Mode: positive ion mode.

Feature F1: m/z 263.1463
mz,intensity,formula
84.045,4,C4H6NO+
85.029,3,
88.040,3,
90.056,11,C3H8NO2+
98.976,4,
116.986,3,
122.072,12,C6H8N3+
128.987,3,
130.050,6,C5H8NO3+
132.077,100,C4H10N3O2+
133.080,3,
144.066,3,
144.981,5,
158.996,5,
170.997,4,
185.055,2,
186.076,3,
223.941,2,
What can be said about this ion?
[2M+H]+ of C4H9N3O2, probably Creatine, CN(CC(=O)O)C(=N)N. Another ion of the same compound would help confirm this. (p = 0.73). RT = 17 s

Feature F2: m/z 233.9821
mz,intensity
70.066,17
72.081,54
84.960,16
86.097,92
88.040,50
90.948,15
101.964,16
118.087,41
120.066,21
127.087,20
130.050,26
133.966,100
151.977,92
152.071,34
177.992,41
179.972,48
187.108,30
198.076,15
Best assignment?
No formula scored well. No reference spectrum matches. RT = 21 s

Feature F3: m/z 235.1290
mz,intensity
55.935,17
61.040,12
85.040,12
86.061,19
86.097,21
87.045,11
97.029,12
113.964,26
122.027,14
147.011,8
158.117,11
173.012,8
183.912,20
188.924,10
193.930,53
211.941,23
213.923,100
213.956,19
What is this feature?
Ion formula probably C9H19N2O5+. Another ion of the same compound would help confirm this. Some main peaks are unassigned, so the spectrum may be mixed. RT = 29 s

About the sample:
Organism or sample type: Homo sapiens
Instrument: Q Exactive
Study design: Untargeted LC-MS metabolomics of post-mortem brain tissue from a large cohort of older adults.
Material: brain tissue
Data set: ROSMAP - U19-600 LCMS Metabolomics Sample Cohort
